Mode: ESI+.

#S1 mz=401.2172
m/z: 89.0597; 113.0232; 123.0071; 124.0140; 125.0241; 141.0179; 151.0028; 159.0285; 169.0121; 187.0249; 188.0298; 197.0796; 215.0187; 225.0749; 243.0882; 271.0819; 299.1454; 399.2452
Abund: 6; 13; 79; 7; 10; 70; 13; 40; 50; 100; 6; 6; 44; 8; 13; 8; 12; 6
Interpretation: Likely formula C20H32O8 ([M+H]+, ion C20H33O8+). Estimated probability 0.96. It comes off at 5.7 min.
Peak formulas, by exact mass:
  89.0597 C4H9O2+
  113.0232 C5H5O3+
  141.0179 C6H5O4+
  159.0285 C6H7O5+
  169.0121 C7H5O5+
  197.0796 C10H13O4+
  215.0187 C8H7O7+
  225.0749 C11H13O5+

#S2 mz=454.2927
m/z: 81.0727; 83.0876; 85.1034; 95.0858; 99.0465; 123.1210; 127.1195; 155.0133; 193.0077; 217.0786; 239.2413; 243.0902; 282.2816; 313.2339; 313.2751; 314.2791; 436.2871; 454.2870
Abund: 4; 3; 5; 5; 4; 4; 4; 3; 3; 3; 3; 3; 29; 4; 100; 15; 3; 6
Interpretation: Ion formula C21H45NO7P+; adduct and structure open. This scan alone may not settle the call. It comes off at 5.1 min.

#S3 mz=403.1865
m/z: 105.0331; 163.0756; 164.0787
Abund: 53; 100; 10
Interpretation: Ion formula probably C21H27N2O6+. Estimated probability 0.73. It comes off at 5.6 min.
Peak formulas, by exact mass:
  105.0331 C7H5O+
  163.0756 C10H11O2+

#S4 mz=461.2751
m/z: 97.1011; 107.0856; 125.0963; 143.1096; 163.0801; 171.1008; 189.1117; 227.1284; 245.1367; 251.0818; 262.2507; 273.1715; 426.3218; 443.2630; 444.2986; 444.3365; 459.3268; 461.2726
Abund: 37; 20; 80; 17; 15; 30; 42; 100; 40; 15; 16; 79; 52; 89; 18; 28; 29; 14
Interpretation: Ion formula C23H41O9+; adduct and structure open. This scan alone may not settle the call. It comes off at 4.5 min.

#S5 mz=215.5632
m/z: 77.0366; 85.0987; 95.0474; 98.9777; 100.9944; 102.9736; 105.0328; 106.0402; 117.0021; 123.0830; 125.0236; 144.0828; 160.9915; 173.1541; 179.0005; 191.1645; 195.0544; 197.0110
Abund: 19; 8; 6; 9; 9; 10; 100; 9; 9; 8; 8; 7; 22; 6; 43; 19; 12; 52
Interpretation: Formula: undetermined. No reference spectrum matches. It comes off at 4.8 min.

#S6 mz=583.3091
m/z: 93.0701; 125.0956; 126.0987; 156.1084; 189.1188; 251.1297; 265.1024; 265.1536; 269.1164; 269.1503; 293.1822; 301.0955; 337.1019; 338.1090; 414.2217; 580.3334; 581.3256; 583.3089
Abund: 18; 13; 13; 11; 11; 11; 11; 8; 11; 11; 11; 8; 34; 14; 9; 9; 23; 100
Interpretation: Ion formula C28H48NaO11+; adduct and structure open. This ion alone may not settle the call. It comes off at 4.3 min.

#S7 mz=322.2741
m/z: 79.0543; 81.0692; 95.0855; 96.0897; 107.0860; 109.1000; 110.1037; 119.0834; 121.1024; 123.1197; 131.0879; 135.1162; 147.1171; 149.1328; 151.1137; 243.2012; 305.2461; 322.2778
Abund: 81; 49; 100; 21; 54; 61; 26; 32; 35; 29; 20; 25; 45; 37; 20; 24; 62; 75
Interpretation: Losses from the precursor: NH3 to 305.2461. Ranked ion formulas (unconfirmed): C20H36NO2+ 0.80. Top candidate: [M+H]+ of C20H35NO2. If C20H36NO2+: main product ions: 305.2461 C20H33O2+, 149.1328 C11H17+, 147.1171 C11H15+, 135.1162 C10H15+, 109.1000 C8H13+, 107.0860 C8H11+, 95.0855 C7H11+, 81.0692 C6H9+, 79.0543 C6H7+. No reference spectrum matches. It comes off at 5.5 min.

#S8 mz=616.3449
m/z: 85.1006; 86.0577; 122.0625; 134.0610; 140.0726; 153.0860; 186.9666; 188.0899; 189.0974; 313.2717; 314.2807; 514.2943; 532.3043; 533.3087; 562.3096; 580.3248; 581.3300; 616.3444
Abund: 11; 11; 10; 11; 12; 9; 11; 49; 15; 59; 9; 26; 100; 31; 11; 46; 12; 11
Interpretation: Likely formula C27H54NO12P ([M+H]+, ion C27H55NO12P+). It comes off at 5.0 min.

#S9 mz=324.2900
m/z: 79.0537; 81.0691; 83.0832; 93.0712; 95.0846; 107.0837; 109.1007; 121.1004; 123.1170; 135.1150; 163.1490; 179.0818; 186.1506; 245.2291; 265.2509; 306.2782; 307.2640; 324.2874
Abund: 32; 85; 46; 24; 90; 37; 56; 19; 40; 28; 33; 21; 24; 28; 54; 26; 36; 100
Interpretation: Ion formula C20H38NO2+; adduct and structure open. It comes off at 6.0 min.

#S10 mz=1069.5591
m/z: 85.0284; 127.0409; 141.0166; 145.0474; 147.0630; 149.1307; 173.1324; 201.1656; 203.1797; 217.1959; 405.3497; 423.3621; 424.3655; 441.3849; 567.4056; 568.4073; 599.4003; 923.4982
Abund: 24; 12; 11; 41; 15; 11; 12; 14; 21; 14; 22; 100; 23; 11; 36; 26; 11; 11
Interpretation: Ion formula C54H85O21+; adduct and structure open. This scan alone may not settle the call. It comes off at 4.3 min.

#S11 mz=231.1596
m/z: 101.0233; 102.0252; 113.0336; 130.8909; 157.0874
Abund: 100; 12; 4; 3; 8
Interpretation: Likely formula C12H22O4 ([M+H]+, ion C12H23O4+). This scan alone may not settle the call. Estimated probability 0.89. It comes off at 5.1 min.
Peak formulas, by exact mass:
  101.0233 C4H5O3+
Ranked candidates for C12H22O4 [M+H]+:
  Dibutyl succinate, CCCCOC(=O)CCC(=O)OCCCC 48%
  Diisobutyl succinate, CC(C)COC(=O)CCC(=O)OCC(C)C 8%
  4-octoxy-4-oxobutanoic acid, CCCCCCCCOC(=O)CCC(=O)O 7%
  other 37%

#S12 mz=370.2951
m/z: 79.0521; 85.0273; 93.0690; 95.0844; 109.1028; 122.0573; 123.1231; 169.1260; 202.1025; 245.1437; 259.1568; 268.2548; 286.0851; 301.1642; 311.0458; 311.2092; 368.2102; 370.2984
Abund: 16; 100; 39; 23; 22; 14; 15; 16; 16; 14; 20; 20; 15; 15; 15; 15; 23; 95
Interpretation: Formula: undetermined. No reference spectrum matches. It comes off at 4.5 min.

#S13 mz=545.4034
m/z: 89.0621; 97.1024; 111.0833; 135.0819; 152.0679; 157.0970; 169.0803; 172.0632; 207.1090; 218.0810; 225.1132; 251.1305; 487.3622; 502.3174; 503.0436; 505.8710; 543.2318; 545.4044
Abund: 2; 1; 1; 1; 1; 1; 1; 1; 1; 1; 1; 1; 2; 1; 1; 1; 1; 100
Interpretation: Ion formula probably C28H58NaO8+. This ion alone may not settle the call. It comes off at 6.4 min.

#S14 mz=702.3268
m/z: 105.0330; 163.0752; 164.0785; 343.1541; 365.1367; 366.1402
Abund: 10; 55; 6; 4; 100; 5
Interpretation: Tentatively Di(propylene glycol) dibenzoate, CC(COCC(C)OC(=O)c1ccccc1)OC(=O)c1ccccc1 or a related isomer (C20H22O5, [2M+NH4]+). This ion alone may not settle the call. Estimated probability 0.61. It comes off at 5.5 min.
Peak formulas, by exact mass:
  105.0330 C7H5O+
  163.0752 C10H11O2+
  365.1367 C22H21O5+

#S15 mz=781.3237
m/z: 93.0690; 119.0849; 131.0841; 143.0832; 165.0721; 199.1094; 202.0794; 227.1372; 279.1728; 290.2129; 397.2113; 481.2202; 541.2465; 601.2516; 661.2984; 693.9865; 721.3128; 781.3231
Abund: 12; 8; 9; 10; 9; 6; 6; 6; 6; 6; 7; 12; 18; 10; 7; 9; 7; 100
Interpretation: Small ions: 119.0849 C9H11+. Formula: undetermined. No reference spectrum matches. It comes off at 4.4 min.

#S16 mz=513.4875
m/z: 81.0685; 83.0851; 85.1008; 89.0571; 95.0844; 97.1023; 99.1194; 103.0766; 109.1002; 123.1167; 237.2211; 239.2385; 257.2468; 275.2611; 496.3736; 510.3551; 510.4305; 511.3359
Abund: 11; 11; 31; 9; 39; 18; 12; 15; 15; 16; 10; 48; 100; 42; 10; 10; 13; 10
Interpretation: Ion formula C32H65O4+; adduct and structure open. This scan alone may not settle the call. Estimated probability 0.94. It comes off at 7.3 min.
Peak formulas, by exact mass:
  83.0851 C6H11+
  85.1008 C6H13+
  95.0844 C7H11+
  109.1002 C8H13+
  123.1167 C9H15+
  237.2211 C16H29O+
  257.2468 C16H33O2+

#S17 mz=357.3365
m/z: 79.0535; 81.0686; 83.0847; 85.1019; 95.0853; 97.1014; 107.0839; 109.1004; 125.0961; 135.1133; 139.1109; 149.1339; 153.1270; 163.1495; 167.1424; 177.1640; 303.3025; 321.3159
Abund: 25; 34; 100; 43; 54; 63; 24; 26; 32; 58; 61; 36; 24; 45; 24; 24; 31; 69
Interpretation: Likely formula C22H44O3 ([M+H]+, ion C22H45O3+). It comes off at 7.3 min.

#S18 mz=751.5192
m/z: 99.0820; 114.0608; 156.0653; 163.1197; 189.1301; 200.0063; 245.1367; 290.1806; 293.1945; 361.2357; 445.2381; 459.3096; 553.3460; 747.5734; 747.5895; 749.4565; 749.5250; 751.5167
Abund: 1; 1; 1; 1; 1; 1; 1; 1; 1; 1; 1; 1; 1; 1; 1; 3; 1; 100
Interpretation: Small ions: 156.0653 C7H10NO3+. Formula: undetermined. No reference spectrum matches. It comes off at 6.4 min.

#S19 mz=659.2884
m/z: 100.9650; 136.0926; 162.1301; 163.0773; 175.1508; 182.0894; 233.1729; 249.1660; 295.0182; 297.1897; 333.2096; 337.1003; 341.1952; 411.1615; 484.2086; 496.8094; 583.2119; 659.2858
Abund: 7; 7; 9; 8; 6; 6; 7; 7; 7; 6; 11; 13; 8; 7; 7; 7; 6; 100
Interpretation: Ion formula probably C33H50NaO8P2+. This ion alone may not settle the call. It comes off at 7.1 min.

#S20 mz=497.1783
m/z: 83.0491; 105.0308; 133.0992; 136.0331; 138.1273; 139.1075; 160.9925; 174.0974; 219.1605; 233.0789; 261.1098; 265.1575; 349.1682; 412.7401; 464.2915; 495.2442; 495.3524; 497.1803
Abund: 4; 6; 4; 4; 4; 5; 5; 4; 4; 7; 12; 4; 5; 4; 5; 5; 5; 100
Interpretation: Small ions: 138.1273 C9H16N+, 83.0491 C5H7O+. Formula: undetermined. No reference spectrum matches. It comes off at 4.4 min.

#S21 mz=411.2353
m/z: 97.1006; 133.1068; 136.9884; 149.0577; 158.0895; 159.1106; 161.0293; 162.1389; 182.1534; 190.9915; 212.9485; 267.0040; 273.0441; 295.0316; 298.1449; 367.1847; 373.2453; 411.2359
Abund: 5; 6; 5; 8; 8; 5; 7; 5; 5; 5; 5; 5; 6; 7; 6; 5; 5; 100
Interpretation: Ion formula probably C20H36NaO7+. This ion alone may not settle the call. It comes off at 4.9 min.

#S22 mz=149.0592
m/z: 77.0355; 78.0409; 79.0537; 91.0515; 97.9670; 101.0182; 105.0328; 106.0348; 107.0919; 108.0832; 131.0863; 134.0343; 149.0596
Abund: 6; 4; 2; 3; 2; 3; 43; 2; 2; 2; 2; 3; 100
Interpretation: Likely formula C9H8O2 ([M+H]+, ion C9H9O2+). Estimated probability 0.81. It comes off at 4.3 min.
Peak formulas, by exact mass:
  79.0537 C6H7+ loss of C3H2O2
  105.0328 C7H5O+ loss of C2H4O
  149.0596 C9H9O2+ (precursor)

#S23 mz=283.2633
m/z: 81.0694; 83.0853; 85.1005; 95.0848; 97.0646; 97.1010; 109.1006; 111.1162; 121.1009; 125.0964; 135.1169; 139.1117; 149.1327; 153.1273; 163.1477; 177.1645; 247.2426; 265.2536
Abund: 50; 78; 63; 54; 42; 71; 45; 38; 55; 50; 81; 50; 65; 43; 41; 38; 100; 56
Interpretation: Ion formula C18H35O2+; adduct and structure open. Estimated probability 1.00. It comes off at 5.9 min.
Peak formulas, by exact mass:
  81.0694 C6H9+
  83.0853 C6H11+
  85.1005 C6H13+
  95.0848 C7H11+
  97.0646 C6H9O+
  97.1010 C7H13+
  109.1006 C8H13+
  111.1162 C8H15+
  121.1009 C9H13+
  125.0964 C8H13O+
  135.1169 C10H15+
  139.1117 C9H15O+
  149.1327 C11H17+
  153.1273 C10H17O+

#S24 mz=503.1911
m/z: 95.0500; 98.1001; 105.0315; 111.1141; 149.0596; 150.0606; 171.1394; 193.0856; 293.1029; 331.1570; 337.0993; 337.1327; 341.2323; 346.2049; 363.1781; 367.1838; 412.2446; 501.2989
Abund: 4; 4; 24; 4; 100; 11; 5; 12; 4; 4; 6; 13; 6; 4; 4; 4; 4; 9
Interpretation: Ion formula probably C26H31O10+. Estimated probability 0.57. It comes off at 4.9 min.
Peak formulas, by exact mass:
  149.0596 C9H9O2+
  193.0856 C11H13O3+
  363.1781 C20H27O6+

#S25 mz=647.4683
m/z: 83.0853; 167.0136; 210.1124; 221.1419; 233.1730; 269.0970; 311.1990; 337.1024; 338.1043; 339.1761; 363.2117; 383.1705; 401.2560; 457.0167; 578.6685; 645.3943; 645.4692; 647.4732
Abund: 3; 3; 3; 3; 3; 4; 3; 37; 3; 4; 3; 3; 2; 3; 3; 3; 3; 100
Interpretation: Small ions: 83.0853 C6H11+. Formula: undetermined. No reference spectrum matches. It comes off at 6.6 min.

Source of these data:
Organism or sample type: Homo sapiens
Instrument: maXis
Preparation in this study: Stool extracted with ethanol/methanol, injected in 50% MeOH, C18 reversed-phase UHPLC, Bruker maXis Impact, positive-mode LC-MS/MS.
Recent antibiotic use: <6 months
Extract: ethanol extraction
Material: stool
Dataset: CMI - UVA Fecal Metabolomics 10.11.2018
